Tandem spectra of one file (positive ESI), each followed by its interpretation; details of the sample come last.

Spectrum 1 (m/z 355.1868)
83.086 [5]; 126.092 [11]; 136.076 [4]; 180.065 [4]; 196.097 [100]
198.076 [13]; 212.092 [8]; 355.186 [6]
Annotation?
Best ion formula, uncertain: C17H27N2O6+. Another ion of the same compound would help confirm this. Eluted at 2.9 min.
Assigned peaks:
- 355.186 C17H27N2O6+ precursor
- 212.092 C10H14NO4+
- 198.076 C9H12NO4+
- 196.097 C10H14NO3+
- 180.065 C9H10NO3+
- 126.092 C7H12NO+
- 83.086 C6H11+

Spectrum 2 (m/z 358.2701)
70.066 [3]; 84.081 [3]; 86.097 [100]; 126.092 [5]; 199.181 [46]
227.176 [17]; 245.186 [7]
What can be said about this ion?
Ion C18H36N3O4+, likely [M+H]+ of C18H35N3O4; structure open. Eluted at 2.9 min.
Chance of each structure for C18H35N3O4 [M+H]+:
- Leu-leu-leu, CC(C)CC(N)C(=O)NC(CC(C)C)C(=O)NC(CC(C)C)C(=O)O 0.15
- Ile-Ile-Ile, CCC(C)C(N)C(=O)NC(C(=O)NC(C(=O)O)C(C)CC)C(C)CC 0.04
- something else 0.81
Assigned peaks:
- 245.186 C12H25N2O3+
- 227.176 C12H23N2O2+
- 199.181 C11H23N2O+
- 126.092 C7H12NO+
- 86.097 C5H12N+

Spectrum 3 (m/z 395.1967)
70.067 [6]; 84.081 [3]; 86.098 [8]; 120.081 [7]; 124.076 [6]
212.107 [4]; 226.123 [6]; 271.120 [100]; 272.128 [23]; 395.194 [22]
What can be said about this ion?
Best ion formula, uncertain: C23H27N2O4+. Eluted at 2.9 min.
Assigned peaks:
- 395.194 C23H27N2O4+ precursor
- 272.128 C16H18NO3+
- 271.120 C16H17NO3+•
- 226.123 C15H16NO+
- 212.107 C14H14NO+
- 124.076 C7H10NO+
- 120.081 C8H10N+

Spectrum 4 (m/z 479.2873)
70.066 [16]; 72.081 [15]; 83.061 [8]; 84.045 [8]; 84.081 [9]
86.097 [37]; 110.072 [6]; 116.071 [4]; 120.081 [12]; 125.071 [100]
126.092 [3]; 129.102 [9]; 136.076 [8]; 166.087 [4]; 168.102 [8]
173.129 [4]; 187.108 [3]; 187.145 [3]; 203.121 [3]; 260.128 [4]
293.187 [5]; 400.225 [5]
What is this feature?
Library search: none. No confident formula. Small ions: 129.102 C6H13N2O+, 125.071 C6H9N2O+, 120.081 C8H10N+, 86.097 C5H12N+, 84.081 C5H10N+, 84.045 C4H6NO+, 83.061 C4H7N2+, 72.081 C4H10N+, 70.066 C4H8N+. Possible markers: 86.097 (leucine or isoleucine immonium), 70.066 (proline immonium). Eluted at 2.9 min.

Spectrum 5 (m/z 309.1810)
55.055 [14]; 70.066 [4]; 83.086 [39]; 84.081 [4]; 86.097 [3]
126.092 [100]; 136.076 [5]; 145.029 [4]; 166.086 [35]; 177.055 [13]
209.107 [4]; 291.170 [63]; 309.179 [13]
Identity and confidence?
The ion is C16H25N2O4+. A better scan would help confirm this. Eluted at 2.9 min.
Assigned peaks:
- 309.179 C16H25N2O4+ precursor
- 291.170 C16H23N2O3+ (loss of H2O)
- 177.055 C10H9O3+
- 166.086 C9H12NO2+
- 145.029 C9H5O2+
- 136.076 C8H10NO+
- 126.092 C7H12NO+
- 83.086 C6H11+
- 55.055 C4H7+

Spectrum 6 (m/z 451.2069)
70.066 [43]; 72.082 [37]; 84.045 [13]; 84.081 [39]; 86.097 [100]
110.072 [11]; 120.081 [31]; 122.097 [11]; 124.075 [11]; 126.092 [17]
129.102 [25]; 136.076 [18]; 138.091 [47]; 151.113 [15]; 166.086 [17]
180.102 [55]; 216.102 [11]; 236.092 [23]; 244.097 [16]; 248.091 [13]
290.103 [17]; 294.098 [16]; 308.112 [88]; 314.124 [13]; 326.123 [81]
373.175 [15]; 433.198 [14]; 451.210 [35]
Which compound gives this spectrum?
Best ion formula, uncertain: C22H31N2O8+. Another ion of the same compound would help confirm this. Eluted at 2.9 min.
Assigned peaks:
- 451.210 C22H31N2O8+ precursor
- 433.198 C22H29N2O7+ (loss of H2O)
- 373.175 C20H25N2O5+ (loss of C2H6O3)
- 326.123 C15H20NO7+
- 314.124 C14H20NO7+
- 308.112 C15H18NO6+
- 294.098 C14H16NO6+
- 290.103 C15H16NO5+
- 248.091 C13H14NO4+
- 244.097 C14H14NO3+
- 236.092 C12H14NO4+
- 216.102 C13H14NO2+
- 180.102 C10H14NO2+
- 166.086 C9H12NO2+
- 151.113 C10H15O+
- 138.091 C8H12NO+
- 136.076 C8H10NO+
- 129.102 C6H13N2O+
- 126.092 C7H12NO+
- 124.075 C7H10NO+
- 122.097 C8H12N+
- 120.081 C8H10N+
- 86.097 C5H12N+
- 84.081 C5H10N+
- 84.045 C4H6NO+
- 72.082 C4H10N+
- 70.066 C4H8N+

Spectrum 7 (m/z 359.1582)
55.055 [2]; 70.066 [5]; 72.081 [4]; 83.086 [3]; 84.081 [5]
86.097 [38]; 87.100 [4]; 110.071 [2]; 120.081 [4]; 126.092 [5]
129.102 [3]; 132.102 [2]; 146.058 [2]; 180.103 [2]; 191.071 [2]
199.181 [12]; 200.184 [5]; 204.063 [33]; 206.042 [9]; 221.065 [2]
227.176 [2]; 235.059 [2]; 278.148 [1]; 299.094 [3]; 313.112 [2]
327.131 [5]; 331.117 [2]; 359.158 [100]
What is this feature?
Ion C17H24N2NaO5+, likely [M+Na]+ of C17H24N2O5; structure open. Eluted at 2.9 min.
Assigned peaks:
- 359.158 C17H24N2NaO5+ precursor
- 327.131 C16H20N2NaO4+ (loss of CH4O)
- 235.059 C10H12NaO5+
- 206.042 C8H9NNaO4+
- 204.063 C9H11NNaO3+
- 191.071 C11H11O3+
- 180.103 C10H14NO2+
- 146.058 C7H9NNaO+
- 132.102 C6H14NO2+
- 129.102 C6H13N2O+
- 126.092 C7H12NO+
- 120.081 C8H10N+
- 86.097 C5H12N+
- 84.081 C5H10N+
- 83.086 C6H11+
- 72.081 C4H10N+
- 70.066 C4H8N+
- 55.055 C4H7+

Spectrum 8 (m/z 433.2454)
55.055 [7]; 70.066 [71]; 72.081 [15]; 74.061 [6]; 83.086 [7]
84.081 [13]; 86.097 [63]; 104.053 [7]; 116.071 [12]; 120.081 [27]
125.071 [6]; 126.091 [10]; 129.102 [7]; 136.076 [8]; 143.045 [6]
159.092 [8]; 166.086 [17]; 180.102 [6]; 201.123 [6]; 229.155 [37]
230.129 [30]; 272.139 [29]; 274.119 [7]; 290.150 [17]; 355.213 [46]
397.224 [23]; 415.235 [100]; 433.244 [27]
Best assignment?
Ion C22H33N4O5+, likely [M+H]+ of C22H32N4O5; structure open. Eluted at 2.9 min.
Assigned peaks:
- 433.244 C22H33N4O5+ precursor
- 415.235 C22H31N4O4+ (loss of H2O)
- 397.224 C22H29N4O3+ (loss of 2 H2O)
- 355.213 C20H27N4O2+ (loss of C2H6O3)
- 290.150 C15H20N3O3+
- 274.119 C14H16N3O3+
- 272.139 C15H18N3O2+
- 230.129 C13H16N3O+
- 229.155 C11H21N2O3+
- 201.123 C9H17N2O3+
- 180.102 C10H14NO2+
- 166.086 C9H12NO2+
- 159.092 C10H11N2+
- 143.045 C5H7N2O3+
- 136.076 C8H10NO+
- 129.102 C6H13N2O+
- 126.091 C7H12NO+
- 125.071 C6H9N2O+
- 120.081 C8H10N+
- 116.071 C5H10NO2+
- 86.097 C5H12N+
- 84.081 C5H10N+
- 83.086 C6H11+
- 74.061 C3H8NO+
- 72.081 C4H10N+
- 70.066 C4H8N+
- 55.055 C4H7+

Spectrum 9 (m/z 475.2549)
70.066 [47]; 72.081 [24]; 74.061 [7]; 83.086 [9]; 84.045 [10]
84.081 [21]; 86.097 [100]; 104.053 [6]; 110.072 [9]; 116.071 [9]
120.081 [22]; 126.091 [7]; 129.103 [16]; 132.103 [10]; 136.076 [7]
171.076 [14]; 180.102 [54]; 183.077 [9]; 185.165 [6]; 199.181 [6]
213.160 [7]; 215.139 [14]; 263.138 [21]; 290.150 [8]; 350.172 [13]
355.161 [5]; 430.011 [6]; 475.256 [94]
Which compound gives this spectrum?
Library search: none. Formula candidates: C24H35N4O6+, score 0.13. Small ions: 171.076 C7H11N2O3+, 136.076 C8H10NO+, 132.103 C6H14NO2+, 129.103 C6H13N2O+, 120.081 C8H10N+, 116.071 C5H10NO2+, 86.097 C5H12N+, 84.081 C5H10N+, 84.045 C4H6NO+, 83.086 C6H11+, 74.061 C3H8NO+, 72.081 C4H10N+, 70.066 C4H8N+. Possible markers: 120.081 (phenylalanine immonium), 86.097 (leucine or isoleucine immonium), 84.081 (lysine or pipecolate immonium). Eluted at 3.0 min.

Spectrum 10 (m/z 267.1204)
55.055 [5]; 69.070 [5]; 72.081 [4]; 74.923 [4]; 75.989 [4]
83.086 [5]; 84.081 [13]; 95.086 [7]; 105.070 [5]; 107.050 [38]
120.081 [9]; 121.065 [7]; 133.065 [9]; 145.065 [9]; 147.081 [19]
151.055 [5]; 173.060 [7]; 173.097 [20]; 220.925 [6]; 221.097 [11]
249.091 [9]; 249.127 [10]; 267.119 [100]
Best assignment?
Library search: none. No confident formula. Small ions: 120.081 C8H10N+, 105.070 C8H9+, 95.086 C7H11+, 84.081 C5H10N+, 83.086 C6H11+, 72.081 C4H10N+, 69.070 C5H9+, 55.055 C4H7+. Possible markers: 120.081 (phenylalanine immonium), 84.081 (lysine or pipecolate immonium). Eluted at 3.0 min.

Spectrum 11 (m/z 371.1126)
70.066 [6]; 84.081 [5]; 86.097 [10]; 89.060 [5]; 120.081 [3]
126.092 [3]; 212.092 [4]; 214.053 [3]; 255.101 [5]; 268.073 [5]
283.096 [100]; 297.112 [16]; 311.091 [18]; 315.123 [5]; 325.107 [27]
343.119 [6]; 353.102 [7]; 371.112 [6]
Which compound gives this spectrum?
Ion C20H19O7+, likely [M+H]+ of C20H18O7; structure open. Eluted at 3.0 min.
Assigned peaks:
- 371.112 C20H19O7+ precursor
- 353.102 C20H17O6+ (loss of H2O)
- 343.119 C19H19O6+ (loss of CO)
- 325.107 C19H17O5+ (loss of CH2O2)
- 315.123 C18H19O5+ (loss of C2O2)
- 311.091 C18H15O5+ (loss of C2H4O2)
- 297.112 C18H17O4+ (loss of C2H2O3)
- 283.096 C17H15O4+ (loss of C3H4O3)
- 255.101 C16H15O3+
- 89.060 C4H9O2+

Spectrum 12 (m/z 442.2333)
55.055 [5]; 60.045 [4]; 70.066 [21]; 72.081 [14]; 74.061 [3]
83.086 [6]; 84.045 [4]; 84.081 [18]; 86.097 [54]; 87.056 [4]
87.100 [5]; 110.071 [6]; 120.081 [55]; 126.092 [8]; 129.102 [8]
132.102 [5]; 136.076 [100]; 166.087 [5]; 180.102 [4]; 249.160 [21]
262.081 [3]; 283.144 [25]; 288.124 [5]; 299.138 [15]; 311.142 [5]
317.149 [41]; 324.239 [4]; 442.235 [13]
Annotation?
[M+H]+ of C24H31N3O5; a weak lead is Phe-Tyr-Leu, CC(C)CC(NC(=O)C(Cc1ccc(O)cc1)NC(=O)C(N)Cc1ccccc1)C(=O)O or something close to it. Eluted at 3.0 min.
Chance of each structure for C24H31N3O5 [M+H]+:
- Tyr-Phe-Leu, CC(C)CC(NC(=O)C(Cc1ccccc1)NC(=O)C(N)Cc1ccc(O)cc1)C(=O)O 0.09
- Phe-Tyr-Ile, CCC(C)C(NC(=O)C(Cc1ccc(O)cc1)NC(=O)C(N)Cc1ccccc1)C(=O)O 0.05
- Phe-Tyr-Leu, CC(C)CC(NC(=O)C(Cc1ccc(O)cc1)NC(=O)C(N)Cc1ccccc1)C(=O)O 0.03
- Tyr-Phe-Ile, CCC(C)C(NC(=O)C(Cc1ccccc1)NC(=O)C(N)Cc1ccc(O)cc1)C(=O)O 0.03
- Tyr-Leu-Phe, CC(C)CC(NC(=O)C(N)Cc1ccc(O)cc1)C(=O)NC(Cc1ccccc1)C(=O)O 0.03
- something else 0.77
Assigned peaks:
- 442.235 C24H32N3O5+ precursor
- 317.149 C17H21N2O4+
- 299.138 C17H19N2O3+
- 288.124 C16H18NO4+
- 283.144 C17H19N2O2+
- 249.160 C14H21N2O2+
- 166.087 C9H12NO2+
- 136.076 C8H10NO+
- 132.102 C6H14NO2+
- 129.102 C6H13N2O+
- 126.092 C7H12NO+
- 120.081 C8H10N+
- 110.071 C5H8N3+
- 86.097 C5H12N+
- 84.081 C5H10N+
- 83.086 C6H11+
- 72.081 C4H10N+
- 70.066 C4H8N+
- 55.055 C4H7+

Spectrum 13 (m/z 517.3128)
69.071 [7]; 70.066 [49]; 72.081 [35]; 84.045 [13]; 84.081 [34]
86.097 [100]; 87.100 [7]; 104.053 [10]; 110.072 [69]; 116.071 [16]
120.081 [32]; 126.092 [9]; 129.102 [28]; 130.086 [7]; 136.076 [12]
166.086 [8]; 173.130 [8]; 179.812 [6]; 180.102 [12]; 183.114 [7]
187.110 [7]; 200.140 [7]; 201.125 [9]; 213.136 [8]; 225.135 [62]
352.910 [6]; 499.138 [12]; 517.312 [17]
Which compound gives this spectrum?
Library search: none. No confident formula. Small ions: 129.102 C6H13N2O+, 126.092 C7H12NO+, 120.081 C8H10N+, 116.071 C5H10NO2+, 86.097 C5H12N+, 84.081 C5H10N+, 84.045 C4H6NO+, 72.081 C4H10N+, 70.066 C4H8N+, 69.071 C5H9+. Possible markers: 120.081 (phenylalanine immonium), 86.097 (leucine or isoleucine immonium), 84.081 (lysine or pipecolate immonium). Eluted at 3.0 min.

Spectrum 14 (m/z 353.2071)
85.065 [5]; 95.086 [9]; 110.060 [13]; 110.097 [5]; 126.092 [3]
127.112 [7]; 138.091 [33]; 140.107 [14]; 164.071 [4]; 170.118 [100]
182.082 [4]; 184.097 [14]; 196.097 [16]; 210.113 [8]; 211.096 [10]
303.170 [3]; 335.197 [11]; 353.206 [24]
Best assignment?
Ion C18H29N2O5+, likely [M+H]+ of C18H28N2O5; structure open. A better scan would help confirm this. Eluted at 3.0 min.
Assigned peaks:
- 353.206 C18H29N2O5+ precursor
- 335.197 C18H27N2O4+ (loss of H2O)
- 211.096 C11H15O4+
- 210.113 C11H16NO3+
- 196.097 C10H14NO3+
- 184.097 C9H14NO3+
- 182.082 C9H12NO3+
- 170.118 C9H16NO2+
- 164.071 C9H10NO2+
- 140.107 C8H14NO+
- 138.091 C8H12NO+
- 127.112 C8H15O+
- 110.097 C7H12N+
- 110.060 C6H8NO+
- 95.086 C7H11+
- 85.065 C5H9O+

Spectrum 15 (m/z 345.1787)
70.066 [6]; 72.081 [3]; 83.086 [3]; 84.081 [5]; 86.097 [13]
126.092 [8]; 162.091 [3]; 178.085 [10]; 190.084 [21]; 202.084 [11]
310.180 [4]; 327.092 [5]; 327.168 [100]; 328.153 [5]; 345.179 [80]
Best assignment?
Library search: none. Formula candidates: C17H26N2NaO4+, score 0.30. Mass differences fit H2O to 327.168. Small ions: 126.092 C7H12NO+, 86.097 C5H12N+, 84.081 C5H10N+, 70.066 C4H8N+. Eluted at 3.0 min.

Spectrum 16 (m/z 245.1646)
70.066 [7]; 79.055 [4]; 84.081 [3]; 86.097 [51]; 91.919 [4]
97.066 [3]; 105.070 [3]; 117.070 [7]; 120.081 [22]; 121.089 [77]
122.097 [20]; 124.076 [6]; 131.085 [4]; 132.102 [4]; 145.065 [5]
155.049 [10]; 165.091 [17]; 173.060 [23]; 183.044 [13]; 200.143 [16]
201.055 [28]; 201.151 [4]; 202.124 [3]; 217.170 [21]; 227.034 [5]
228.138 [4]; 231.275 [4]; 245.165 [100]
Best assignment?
Best ion formula, uncertain: C15H21N2O+. Eluted at 3.1 min.
Assigned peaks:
- 245.165 C15H21N2O+ precursor
- 228.138 C15H18NO+ (loss of NH3)
- 217.170 C14H21N2+ (loss of CO)
- 200.143 C14H18N+ (loss of CH3NO)
- 145.065 C10H9O+
- 131.085 C10H11+
- 124.076 C7H10NO+
- 122.097 C8H12N+
- 121.089 C8H11N+•
- 120.081 C8H10N+
- 117.070 C9H9+
- 97.066 C6H9O+
- 86.097 C5H12N+
- 84.081 C5H10N+
- 79.055 C6H7+
- 70.066 C4H8N+

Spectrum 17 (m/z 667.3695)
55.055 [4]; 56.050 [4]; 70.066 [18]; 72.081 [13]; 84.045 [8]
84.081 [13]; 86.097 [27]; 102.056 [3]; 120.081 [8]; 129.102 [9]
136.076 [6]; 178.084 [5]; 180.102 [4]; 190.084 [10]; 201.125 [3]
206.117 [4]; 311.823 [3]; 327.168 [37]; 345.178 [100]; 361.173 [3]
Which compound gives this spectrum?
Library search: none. No confident formula. Small ions: 129.102 C6H13N2O+, 120.081 C8H10N+, 86.097 C5H12N+, 84.081 C5H10N+, 84.045 C4H6NO+, 72.081 C4H10N+, 70.066 C4H8N+. Possible markers: 86.097 (leucine or isoleucine immonium), 70.066 (proline immonium). Eluted at 3.1 min.

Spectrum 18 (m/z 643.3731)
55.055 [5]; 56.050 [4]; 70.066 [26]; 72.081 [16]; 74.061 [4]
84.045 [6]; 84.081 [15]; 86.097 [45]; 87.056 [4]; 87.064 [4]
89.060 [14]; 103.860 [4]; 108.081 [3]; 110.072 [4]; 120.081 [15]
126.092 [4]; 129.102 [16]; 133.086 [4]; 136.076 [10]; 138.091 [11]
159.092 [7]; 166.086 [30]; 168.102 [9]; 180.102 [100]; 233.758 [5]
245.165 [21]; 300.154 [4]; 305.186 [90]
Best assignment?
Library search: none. No confident formula. Small ions: 159.092 C10H11N2+, 136.076 C8H10NO+, 129.102 C6H13N2O+, 120.081 C8H10N+, 89.060 C4H9O2+, 86.097 C5H12N+, 84.081 C5H10N+, 84.045 C4H6NO+, 72.081 C4H10N+, 70.066 C4H8N+. Possible markers: 120.081 (phenylalanine immonium), 86.097 (leucine or isoleucine immonium), 84.081 (lysine or pipecolate immonium). Eluted at 3.1 min.

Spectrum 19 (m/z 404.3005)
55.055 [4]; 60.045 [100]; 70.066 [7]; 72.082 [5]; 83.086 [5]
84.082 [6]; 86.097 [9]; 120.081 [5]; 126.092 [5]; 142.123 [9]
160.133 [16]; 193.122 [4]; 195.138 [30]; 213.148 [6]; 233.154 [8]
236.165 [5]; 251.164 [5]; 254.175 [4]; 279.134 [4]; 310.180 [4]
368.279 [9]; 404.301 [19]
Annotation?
Best ion formula, uncertain: C21H42NO6+. Another ion of the same compound would help confirm this. Eluted at 3.1 min.
Assigned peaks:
- 404.301 C21H42NO6+ precursor
- 368.279 C21H38NO4+ (loss of 2 H2O)
- 213.148 C12H21O3+
- 195.138 C12H19O2+
- 193.122 C12H17O2+
- 160.133 C8H18NO2+
- 142.123 C8H16NO+
- 126.092 C7H12NO+
- 120.081 C8H10N+
- 86.097 C5H12N+
- 84.082 C5H10N+
- 83.086 C6H11+
- 72.082 C4H10N+
- 70.066 C4H8N+
- 60.045 C2H6NO+

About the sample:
Sample origin: Homo sapiens
Acquired on: Q Exactive
Treatment: anti-inflammatory diet
Material: feces
Extract: methanol-water (1:1)
Clinical group: rheumatoid arthritis
Time: visit T3
Method: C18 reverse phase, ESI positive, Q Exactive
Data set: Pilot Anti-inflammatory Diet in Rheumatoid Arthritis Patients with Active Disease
